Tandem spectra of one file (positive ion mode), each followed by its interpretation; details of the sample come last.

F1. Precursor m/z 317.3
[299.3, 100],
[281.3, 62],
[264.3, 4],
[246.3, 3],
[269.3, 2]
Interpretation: Tentative composition C18H38NO3+. What was isolated is the M+1 isotope of that ion. It comes off at 30.3 min. Energy setting: 35.

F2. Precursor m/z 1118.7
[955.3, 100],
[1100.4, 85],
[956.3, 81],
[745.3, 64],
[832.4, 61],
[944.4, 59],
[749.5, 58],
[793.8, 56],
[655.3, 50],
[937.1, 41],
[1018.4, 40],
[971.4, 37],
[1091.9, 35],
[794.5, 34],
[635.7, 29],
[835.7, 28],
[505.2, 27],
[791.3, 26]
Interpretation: Tentative composition C60H96N9O11+. This ion alone may not settle the call. It comes off at 27.9 min. Energy setting: 35.

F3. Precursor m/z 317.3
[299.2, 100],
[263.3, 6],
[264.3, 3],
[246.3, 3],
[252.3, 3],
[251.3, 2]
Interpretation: Tentative composition C18H38NO3+. What was isolated is the M+1 isotope of that ion. It comes off at 30.3 min. Energy setting: 35.

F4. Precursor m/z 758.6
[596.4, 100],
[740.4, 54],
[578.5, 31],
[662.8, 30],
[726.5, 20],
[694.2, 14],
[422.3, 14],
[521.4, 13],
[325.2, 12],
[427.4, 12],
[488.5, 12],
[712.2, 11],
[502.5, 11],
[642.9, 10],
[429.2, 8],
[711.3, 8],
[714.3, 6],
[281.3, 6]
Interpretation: Tentative composition C42H81NO8P+. A better scan would help confirm this. It comes off at 29.4 min. Energy setting: 35.

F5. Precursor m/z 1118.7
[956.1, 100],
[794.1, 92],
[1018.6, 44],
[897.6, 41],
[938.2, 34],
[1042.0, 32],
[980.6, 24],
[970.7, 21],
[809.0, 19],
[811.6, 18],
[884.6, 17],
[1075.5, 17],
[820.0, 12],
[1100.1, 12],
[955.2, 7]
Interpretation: Tentative composition C60H96N9O11+. This ion alone may not settle the call. It comes off at 28.0 min. Energy setting: 35.

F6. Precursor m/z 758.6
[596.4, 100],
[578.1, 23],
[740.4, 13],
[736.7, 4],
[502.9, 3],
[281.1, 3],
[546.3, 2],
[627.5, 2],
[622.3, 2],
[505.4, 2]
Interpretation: Tentative composition C42H81NO8P+. A better scan would help confirm this. It comes off at 29.9 min. Energy setting: 35.

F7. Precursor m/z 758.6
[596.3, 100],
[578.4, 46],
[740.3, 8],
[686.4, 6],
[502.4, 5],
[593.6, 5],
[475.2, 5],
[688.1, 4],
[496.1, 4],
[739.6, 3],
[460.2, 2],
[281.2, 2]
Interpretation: Tentative composition C42H81NO8P+. A better scan would help confirm this. It comes off at 29.7 min. Energy setting: 35.

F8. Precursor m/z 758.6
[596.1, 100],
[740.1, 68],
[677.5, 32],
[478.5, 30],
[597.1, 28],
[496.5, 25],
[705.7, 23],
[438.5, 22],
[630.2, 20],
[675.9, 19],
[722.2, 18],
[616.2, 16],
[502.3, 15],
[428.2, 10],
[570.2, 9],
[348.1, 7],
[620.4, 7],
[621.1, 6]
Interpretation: Tentative composition C42H81NO8P+. A better scan would help confirm this. It comes off at 29.4 min. Energy setting: 35.

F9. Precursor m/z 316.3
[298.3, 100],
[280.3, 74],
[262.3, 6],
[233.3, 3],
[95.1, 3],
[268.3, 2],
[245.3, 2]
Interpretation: Tentative composition C18H38NO3+. A better scan would help confirm this. It comes off at 30.3 min. Energy setting: 35.

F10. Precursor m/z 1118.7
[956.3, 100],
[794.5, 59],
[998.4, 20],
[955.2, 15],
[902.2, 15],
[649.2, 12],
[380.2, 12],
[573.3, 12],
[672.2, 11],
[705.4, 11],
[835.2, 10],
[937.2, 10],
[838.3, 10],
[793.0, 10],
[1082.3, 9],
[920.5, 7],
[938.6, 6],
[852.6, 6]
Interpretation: Tentative composition C60H96N9O11+. This ion alone may not settle the call. It comes off at 27.9 min. Energy setting: 35.

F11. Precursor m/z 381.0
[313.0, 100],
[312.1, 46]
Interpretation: Likely inorganic or metal-containing ion. A better scan would help confirm this. It comes off at 30.0 min. Energy setting: 35.

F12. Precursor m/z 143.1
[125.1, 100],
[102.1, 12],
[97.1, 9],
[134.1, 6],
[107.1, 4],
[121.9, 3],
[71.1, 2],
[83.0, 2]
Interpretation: Tentative composition C7H15N2O+. It comes off at 28.9 min. Energy setting: 35.

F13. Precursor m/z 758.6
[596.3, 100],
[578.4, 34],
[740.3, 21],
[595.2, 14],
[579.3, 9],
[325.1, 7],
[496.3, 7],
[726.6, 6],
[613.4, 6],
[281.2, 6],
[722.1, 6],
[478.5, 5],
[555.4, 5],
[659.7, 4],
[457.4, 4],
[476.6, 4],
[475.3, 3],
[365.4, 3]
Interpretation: Tentative composition C42H81NO8P+. A better scan would help confirm this. It comes off at 29.6 min. Energy setting: 35.

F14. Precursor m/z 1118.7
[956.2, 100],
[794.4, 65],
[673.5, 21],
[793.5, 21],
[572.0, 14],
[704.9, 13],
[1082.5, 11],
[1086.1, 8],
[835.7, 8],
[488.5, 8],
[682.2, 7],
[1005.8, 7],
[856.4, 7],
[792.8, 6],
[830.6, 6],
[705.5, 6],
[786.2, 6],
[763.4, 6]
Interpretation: Tentative composition C60H96N9O11+. This ion alone may not settle the call. It comes off at 27.8 min. Energy setting: 35.

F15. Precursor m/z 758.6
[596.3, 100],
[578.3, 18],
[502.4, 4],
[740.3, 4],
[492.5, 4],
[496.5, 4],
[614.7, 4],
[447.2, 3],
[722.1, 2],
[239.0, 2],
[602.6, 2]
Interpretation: Tentative composition C42H81NO8P+. A better scan would help confirm this. It comes off at 29.6 min. Energy setting: 35.

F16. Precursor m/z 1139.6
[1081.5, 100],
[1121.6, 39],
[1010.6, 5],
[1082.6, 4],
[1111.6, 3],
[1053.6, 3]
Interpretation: Tentative composition C60H92KN8O11+. This ion alone may not settle the call. It comes off at 27.9 min. Energy setting: 35.

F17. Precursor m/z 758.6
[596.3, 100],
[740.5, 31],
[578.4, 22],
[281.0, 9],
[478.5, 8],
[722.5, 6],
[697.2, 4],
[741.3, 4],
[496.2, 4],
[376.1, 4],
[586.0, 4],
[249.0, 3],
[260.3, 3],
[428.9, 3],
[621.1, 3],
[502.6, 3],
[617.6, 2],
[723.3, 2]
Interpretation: Tentative composition C42H81NO8P+. A better scan would help confirm this. It comes off at 29.6 min. Energy setting: 35.

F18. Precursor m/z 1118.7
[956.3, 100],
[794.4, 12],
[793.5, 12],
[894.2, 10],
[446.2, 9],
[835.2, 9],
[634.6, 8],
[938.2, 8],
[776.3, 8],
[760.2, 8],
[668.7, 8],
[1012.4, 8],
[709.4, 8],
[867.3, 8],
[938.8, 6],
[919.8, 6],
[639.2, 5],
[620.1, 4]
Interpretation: Tentative composition C60H96N9O11+. This ion alone may not settle the call. It comes off at 27.9 min. Energy setting: 35.

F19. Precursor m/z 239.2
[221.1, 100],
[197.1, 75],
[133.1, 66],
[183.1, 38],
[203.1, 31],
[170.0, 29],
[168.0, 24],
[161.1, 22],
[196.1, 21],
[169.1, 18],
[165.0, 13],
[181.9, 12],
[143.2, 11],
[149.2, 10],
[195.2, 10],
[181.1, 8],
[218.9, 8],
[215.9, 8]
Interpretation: Tentative composition C14H27N2O+. This ion alone may not settle the call. It comes off at 27.8 min. Energy setting: 35.

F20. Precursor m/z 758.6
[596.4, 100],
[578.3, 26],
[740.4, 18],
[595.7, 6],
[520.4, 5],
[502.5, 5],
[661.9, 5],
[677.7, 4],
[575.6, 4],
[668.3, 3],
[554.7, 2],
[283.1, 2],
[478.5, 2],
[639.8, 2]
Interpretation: Tentative composition C42H81NO8P+. A better scan would help confirm this. It comes off at 29.8 min. Energy setting: 35.

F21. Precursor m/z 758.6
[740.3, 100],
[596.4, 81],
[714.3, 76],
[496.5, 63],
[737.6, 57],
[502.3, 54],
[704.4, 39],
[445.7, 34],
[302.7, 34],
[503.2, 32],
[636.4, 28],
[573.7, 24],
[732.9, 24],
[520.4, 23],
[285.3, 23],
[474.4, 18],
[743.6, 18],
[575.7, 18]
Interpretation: Tentative composition C42H81NO8P+. It comes off at 28.6 min. Energy setting: 35.

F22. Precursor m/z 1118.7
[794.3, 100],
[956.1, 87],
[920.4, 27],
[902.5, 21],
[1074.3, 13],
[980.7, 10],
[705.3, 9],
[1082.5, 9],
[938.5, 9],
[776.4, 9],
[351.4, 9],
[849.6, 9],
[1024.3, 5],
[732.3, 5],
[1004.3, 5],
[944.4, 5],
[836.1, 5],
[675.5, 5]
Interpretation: Tentative composition C60H96N9O11+. This ion alone may not settle the call. It comes off at 27.7 min. Energy setting: 35.

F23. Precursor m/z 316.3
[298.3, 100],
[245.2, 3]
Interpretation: Tentative composition C18H38NO3+. A better scan would help confirm this. It comes off at 30.3 min. Energy setting: 35.

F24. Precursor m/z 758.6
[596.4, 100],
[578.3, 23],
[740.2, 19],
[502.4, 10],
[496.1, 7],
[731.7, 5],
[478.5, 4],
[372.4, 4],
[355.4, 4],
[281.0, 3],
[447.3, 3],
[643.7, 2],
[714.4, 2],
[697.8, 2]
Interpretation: Tentative composition C42H81NO8P+. It comes off at 30.0 min. Energy setting: 35.

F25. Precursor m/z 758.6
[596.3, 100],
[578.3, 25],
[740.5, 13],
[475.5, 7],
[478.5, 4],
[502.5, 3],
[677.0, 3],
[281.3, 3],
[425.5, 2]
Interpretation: Tentative composition C42H81NO8P+. A better scan would help confirm this. It comes off at 29.8 min. Energy setting: 35.

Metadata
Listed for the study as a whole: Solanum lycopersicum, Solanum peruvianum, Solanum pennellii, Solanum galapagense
MS platform: LTQ-FT (Thermo Fisher Scientific)
Sample: tissue: fruit; cultivar: LA1589; organism: Solanum pimpinellifolium
Project: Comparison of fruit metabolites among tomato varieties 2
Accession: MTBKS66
